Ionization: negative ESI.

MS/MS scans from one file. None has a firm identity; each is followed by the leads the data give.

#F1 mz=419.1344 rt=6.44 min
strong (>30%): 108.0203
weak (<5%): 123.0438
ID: Best ion formula, uncertain: C21H23O9-. A better scan would help confirm this.

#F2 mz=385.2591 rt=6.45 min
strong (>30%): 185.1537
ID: Best ion formula, uncertain: C21H37O6-. A better scan would help confirm this. Confidence 0.80.
Fragment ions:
m/z 185.1537 C11H21O2-
Structure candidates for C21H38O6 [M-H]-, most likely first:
CCCCCCCCCCC(=O)OC(C(C)C)C(OC(=O)C(C)C)C(=O)O, p=0.13
other, p=0.87

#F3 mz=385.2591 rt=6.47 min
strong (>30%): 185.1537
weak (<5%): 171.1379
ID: Best ion formula, uncertain: C21H37O6-.

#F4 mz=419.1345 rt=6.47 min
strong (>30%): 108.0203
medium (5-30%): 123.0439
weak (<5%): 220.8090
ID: Best ion formula, uncertain: C21H23O9-. A better scan would help confirm this.

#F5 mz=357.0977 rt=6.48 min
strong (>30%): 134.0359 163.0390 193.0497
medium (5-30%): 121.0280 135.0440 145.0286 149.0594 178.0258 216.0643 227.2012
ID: Composition C19H17O7-; not identified further.

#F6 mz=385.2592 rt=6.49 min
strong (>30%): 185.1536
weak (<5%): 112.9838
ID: Best ion formula, uncertain: C21H37O6-. A better scan would help confirm this.

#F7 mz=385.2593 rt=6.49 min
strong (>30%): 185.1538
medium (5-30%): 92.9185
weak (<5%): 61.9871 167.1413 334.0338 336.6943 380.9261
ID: Best ion formula, uncertain: C21H37O6-. A better scan would help confirm this. Confidence 0.80.
Fragment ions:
m/z 185.1538 C11H21O2-
Structure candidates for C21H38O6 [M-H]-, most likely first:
CCCCCCCCCCC(=O)OC(C(C)C)C(OC(=O)C(C)C)C(=O)O, p=0.13
other, p=0.87

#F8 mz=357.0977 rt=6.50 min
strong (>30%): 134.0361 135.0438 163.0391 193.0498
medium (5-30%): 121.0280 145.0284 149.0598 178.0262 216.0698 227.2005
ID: Composition C19H17O7-; not identified further.

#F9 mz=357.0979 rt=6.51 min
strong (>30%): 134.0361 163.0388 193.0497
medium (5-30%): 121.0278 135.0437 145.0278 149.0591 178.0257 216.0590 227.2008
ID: Composition C19H17O7-; not identified further.

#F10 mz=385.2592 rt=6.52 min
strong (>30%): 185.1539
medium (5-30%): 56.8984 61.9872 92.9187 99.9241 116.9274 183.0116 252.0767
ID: Best ion formula, uncertain: C21H37O6-. Confidence 0.82.
Fragment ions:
m/z 185.1539 C11H21O2-
Structure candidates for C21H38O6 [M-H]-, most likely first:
CCCCCCCCCCC(=O)OC(C(C)C)C(OC(=O)C(C)C)C(=O)O, p=0.18
other, p=0.82

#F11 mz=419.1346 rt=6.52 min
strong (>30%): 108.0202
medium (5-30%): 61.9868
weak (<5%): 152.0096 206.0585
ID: Best ion formula, uncertain: C21H23O9-. A better scan would help confirm this.

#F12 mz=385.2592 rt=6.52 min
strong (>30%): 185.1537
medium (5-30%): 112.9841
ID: Best ion formula, uncertain: C21H37O6-. A better scan would help confirm this.

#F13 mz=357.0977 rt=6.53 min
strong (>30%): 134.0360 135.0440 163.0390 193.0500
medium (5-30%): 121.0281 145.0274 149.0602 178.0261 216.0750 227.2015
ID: Composition C19H17O7-; not identified further.

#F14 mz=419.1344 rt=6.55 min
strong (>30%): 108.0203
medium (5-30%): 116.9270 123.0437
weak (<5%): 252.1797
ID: Best ion formula, uncertain: C21H23O9-. A better scan would help confirm this.

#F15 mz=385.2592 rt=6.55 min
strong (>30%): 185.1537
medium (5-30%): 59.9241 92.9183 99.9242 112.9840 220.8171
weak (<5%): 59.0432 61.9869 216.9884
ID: Best ion formula, uncertain: C21H37O6-. Confidence 0.82.
Fragment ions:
m/z 185.1537 C11H21O2-
Structure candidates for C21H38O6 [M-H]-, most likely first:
CCCCCCCCCCC(=O)OC(C(C)C)C(OC(=O)C(C)C)C(=O)O, p=0.18
other, p=0.82

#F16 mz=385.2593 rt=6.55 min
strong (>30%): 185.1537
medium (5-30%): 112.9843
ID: Best ion formula, uncertain: C21H37O6-. A better scan would help confirm this.

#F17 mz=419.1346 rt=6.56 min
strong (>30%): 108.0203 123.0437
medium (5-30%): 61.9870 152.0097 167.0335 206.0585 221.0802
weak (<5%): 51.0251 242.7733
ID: Best ion formula, uncertain: C21H23O9-.

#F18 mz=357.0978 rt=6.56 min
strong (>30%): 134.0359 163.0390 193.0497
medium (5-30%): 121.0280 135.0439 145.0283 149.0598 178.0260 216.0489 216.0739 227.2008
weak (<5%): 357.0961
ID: Composition C19H17O7-; not identified further.

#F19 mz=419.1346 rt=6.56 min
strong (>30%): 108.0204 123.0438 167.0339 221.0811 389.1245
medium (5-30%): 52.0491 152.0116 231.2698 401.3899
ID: C21H23O9-; most likely C21H24O9 as [M-H]-. No structure assigned.
